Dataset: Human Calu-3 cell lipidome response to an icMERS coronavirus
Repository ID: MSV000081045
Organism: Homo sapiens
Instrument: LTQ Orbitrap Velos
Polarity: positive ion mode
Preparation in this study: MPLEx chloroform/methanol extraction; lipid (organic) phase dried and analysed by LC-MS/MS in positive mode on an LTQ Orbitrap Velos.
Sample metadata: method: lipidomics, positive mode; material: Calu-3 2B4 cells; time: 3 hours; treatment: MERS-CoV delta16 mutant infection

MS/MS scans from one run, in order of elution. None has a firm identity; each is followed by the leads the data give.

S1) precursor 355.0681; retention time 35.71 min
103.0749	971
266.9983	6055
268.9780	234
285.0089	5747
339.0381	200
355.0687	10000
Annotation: Likely siloxane background ion. (p = 0.95)

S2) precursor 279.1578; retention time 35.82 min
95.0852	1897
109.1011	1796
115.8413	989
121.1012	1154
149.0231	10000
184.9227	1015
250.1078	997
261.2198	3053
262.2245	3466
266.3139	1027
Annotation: C16H23O4+; most likely C16H22O4 as [M+H]+. No structure assigned. Class: Benzene and substituted derivatives. A better scan would help confirm this. (p = 0.79).
Chance of each structure for C16H22O4 [M+H]+: Dibutyl phthalate, CCCCOC(=O)c1ccccc1C(=O)OCCCC 0.12; Octyl hydrogen phthalate, CCCCCCCCOC(=O)c1ccccc1C(=O)O 0.04; Diisobutyl phthalate, CC(C)COC(=O)c1ccccc1C(=O)OCC(C)C 0.03; something else 0.81
Peaks: m/z 95.0852 C7H11+; m/z 109.1011 C8H13+; m/z 121.1012 C9H13+; m/z 149.0231 C8H5O3+

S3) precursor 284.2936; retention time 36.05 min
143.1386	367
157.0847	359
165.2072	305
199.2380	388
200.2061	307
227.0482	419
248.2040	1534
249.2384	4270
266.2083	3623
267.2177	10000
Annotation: Ion formula probably C18H38NO+. A better scan would help confirm this. Much of the strong signal is not assigned to this ion.

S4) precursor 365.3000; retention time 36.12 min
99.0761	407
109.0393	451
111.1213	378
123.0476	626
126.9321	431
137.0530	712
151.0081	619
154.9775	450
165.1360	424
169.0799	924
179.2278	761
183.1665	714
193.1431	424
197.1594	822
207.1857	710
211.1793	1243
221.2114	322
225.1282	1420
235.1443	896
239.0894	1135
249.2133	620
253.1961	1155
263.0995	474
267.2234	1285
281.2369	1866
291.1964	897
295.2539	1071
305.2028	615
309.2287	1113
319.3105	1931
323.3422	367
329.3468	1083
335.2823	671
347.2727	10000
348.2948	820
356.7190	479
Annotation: Ion formula probably C21H42NaO3+. Another ion of the same compound would help confirm this. Much of the strong signal is not assigned to this ion.

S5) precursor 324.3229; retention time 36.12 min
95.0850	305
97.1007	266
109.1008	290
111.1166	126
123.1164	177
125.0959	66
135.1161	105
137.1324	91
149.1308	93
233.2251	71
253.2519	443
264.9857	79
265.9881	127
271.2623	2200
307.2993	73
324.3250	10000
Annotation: Ion formula C21H42NO+; adduct and structure open. A better scan would help confirm this.

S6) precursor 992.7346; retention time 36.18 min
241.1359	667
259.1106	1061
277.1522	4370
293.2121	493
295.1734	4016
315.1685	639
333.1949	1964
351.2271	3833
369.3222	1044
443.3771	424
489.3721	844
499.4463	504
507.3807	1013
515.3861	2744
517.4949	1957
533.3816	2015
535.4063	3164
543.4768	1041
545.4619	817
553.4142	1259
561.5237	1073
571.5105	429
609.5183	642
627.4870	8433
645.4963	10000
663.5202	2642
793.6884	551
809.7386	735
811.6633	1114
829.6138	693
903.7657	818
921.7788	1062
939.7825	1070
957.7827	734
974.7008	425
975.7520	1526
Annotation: Ion formula probably C57H102NO12+. A better scan would help confirm this. (p = 0.72).
Peaks: m/z 259.1106 C19H15O+; m/z 295.1734 C13H27O7+; m/z 489.3721 C34H49O2+; m/z 507.3807 C34H51O3+; m/z 515.3861 C36H51O2+; m/z 517.4949 C35H65O2+; m/z 561.5237 C37H69O3+; m/z 627.4870 C39H65NO5+•; m/z 645.4963 C39H67NO6+•; m/z 663.5202 C40H71O7+; m/z 793.6884 C49H93O7+; m/z 809.7386 C54H97O4+; m/z 811.6633 C48H91O9+; m/z 829.6138 C50H85O9+

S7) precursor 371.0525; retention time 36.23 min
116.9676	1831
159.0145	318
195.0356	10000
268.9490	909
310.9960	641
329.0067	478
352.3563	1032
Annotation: Likely metal adduct ion. (p = 0.78)

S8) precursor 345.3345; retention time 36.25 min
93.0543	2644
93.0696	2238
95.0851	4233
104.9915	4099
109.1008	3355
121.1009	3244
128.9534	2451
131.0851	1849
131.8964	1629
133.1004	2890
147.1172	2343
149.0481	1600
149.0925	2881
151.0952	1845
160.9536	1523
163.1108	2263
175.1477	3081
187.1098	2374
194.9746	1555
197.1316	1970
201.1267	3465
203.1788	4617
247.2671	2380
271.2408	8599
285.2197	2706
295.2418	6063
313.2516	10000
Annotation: Ion formula probably C21H45O3+. A better scan would help confirm this.

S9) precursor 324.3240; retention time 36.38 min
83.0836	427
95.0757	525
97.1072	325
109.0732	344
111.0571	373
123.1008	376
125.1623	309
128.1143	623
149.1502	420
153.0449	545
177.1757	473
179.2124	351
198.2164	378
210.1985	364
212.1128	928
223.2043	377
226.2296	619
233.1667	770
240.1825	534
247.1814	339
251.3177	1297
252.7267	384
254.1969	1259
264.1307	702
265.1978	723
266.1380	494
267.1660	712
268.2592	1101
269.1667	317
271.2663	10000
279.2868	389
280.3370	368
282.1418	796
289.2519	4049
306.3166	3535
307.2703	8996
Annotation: Ion formula C21H42NO+; adduct and structure open. A better scan would help confirm this. Much of the strong signal is not assigned to this ion.

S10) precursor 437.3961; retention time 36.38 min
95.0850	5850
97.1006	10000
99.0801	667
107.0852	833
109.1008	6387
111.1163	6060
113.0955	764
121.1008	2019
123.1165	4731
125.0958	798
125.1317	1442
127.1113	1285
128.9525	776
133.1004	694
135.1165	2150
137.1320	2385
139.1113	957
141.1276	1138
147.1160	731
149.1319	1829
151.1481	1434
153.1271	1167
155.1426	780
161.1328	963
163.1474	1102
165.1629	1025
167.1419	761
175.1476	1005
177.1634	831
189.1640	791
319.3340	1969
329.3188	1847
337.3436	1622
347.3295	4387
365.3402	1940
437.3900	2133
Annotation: Ion formula probably C28H53O3+. (p = 0.72).
Peaks: m/z 95.0850 C7H11+; m/z 97.1006 C7H13+; m/z 99.0801 C6H11O+; m/z 107.0852 C8H11+; m/z 109.1008 C8H13+; m/z 111.1163 C8H15+; m/z 113.0955 C7H13O+; m/z 121.1008 C9H13+; m/z 123.1165 C9H15+; m/z 125.0958 C8H13O+; m/z 125.1317 C9H17+; m/z 127.1113 C8H15O+; m/z 133.1004 C10H13+; m/z 135.1165 C10H15+; m/z 137.1320 C10H17+; m/z 139.1113 C9H15O+; m/z 141.1276 C9H17O+; m/z 147.1160 C11H15+; m/z 149.1319 C11H17+; m/z 151.1481 C11H19+; m/z 153.1271 C10H17O+; m/z 155.1426 C10H19O+; m/z 161.1328 C12H17+; m/z 163.1474 C12H19+; m/z 165.1629 C12H21+; m/z 167.1419 C11H19O+; m/z 175.1476 C13H19+; m/z 177.1634 C13H21+; m/z 189.1640 C14H21+; m/z 319.3340 C23H43+; m/z 347.3295 C24H43O+ loss of C4H10O2; m/z 365.3402 C24H45O2+ loss of C4H8O

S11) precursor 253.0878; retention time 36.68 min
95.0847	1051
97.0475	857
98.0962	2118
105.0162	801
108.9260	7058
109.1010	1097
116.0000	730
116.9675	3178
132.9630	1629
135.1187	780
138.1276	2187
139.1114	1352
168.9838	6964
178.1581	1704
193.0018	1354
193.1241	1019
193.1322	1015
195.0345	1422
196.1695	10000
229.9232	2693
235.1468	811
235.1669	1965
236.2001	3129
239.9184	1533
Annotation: By mass alone: 139.1114 C9H15O+, 109.1010 C8H13+, 95.0847 C7H11+.

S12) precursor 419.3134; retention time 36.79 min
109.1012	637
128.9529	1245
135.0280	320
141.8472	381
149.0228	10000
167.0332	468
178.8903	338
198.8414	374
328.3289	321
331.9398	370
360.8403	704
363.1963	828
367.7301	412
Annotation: C26H43O4+; most likely C26H42O4 as [M+H]+. No structure assigned. Class: Benzene and substituted derivatives. A better scan would help confirm this. (p = 0.76).
Chance of each structure for C26H42O4 [M+H]+: Diisononyl phthalate, CC(C)CCCCCCOC(=O)c1ccccc1C(=O)OCCCCCCC(C)C 0.07; Octyl decyl phthalate, CCCCCCCCCCOC(=O)c1ccccc1C(=O)OCCCCCCCC 0.05; Dinonyl phthalate, CCCCCCCCCOC(=O)c1ccccc1C(=O)OCCCCCCCCC 0.04; bis(2-ethylheptyl) benzene-1,2-dicarboxylate, CCCCCC(CC)COC(=O)c1ccccc1C(=O)OCC(CC)CCCCC 0.03; something else 0.81
Peaks: m/z 109.1012 C8H13+; m/z 149.0228 C8H5O3+; m/z 167.0332 C8H7O4+

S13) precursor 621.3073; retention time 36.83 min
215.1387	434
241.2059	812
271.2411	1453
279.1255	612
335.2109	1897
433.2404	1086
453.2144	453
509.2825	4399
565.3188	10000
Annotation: C33H51O7P2+; most likely C33H50O7P2 as [M+H]+. No structure assigned. A better scan would help confirm this. (p = 0.89).
Chance of each structure for C33H50O7P2 [M+H]+: CC(C)(C)c1ccc(OP2OCC3(CO2)COP(=O)(Oc2ccc(C(C)(C)C)cc2C(C)(C)C)OC3)c(C(C)(C)C)c1 0.29; CC(C)(C)c1ccc(OP2(=O)OCC3(CO2)COP(=O)(c2ccc(C(C)(C)C)cc2C(C)(C)C)OC3)c(C(C)(C)C)c1 (in silico) 0.03; something else 0.68
Peaks: m/z 271.2411 C20H31+; m/z 279.1255 C12H25O3P2+; m/z 453.2144 C20H39O7P2+; m/z 509.2825 C31H42O4P+; m/z 565.3188 C31H51O5P2+ loss of C2O2

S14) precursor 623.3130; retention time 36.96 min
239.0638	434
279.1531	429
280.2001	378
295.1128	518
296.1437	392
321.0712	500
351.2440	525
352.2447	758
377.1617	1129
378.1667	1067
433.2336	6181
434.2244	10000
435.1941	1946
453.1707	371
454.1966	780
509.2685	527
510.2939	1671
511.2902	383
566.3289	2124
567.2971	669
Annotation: Ion formula probably C33H51O7P2+. What was isolated is the M+2 isotope of that ion.

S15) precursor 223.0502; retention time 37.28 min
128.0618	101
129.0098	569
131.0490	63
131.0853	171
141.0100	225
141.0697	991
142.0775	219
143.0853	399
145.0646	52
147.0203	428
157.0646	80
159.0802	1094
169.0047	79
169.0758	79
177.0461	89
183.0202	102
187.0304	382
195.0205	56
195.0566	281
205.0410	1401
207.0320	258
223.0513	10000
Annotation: Ion formula probably C12H12ClO2+. The call may need more than this one scan. (p = 0.71).
Peaks: m/z 129.0098 C6H6ClO+ loss of C6H6O; m/z 131.0490 C9H7O+ loss of C3H5ClO; m/z 131.0853 C10H11+ loss of C2HClO2; m/z 141.0100 C7H6ClO+ loss of C5H6O; m/z 141.0697 C11H9+ loss of CH3ClO2; m/z 142.0775 C11H10+•; m/z 143.0853 C11H11+ loss of CHClO2; m/z 147.0203 C6H8ClO2+ loss of C6H4; m/z 157.0646 C11H9O+ loss of CH3ClO; m/z 159.0802 C11H11O+ loss of CHClO; m/z 169.0047 C8H6ClO2+ loss of C4H6; m/z 177.0461 C11H10Cl+ loss of CH2O2; m/z 183.0202 C9H8ClO2+ loss of C3H4; m/z 187.0304 C12H8Cl+ loss of 2 H2O; m/z 195.0566 C11H12ClO+ loss of CO; m/z 205.0410 C12H10ClO+ loss of H2O; m/z 223.0513 C12H12ClO2+ precursor

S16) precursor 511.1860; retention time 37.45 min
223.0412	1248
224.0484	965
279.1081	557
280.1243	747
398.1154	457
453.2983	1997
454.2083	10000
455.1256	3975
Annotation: Precursor loses C4H8 to 455.1256. Formula candidates: C27H31N2O6S+ 0.15.
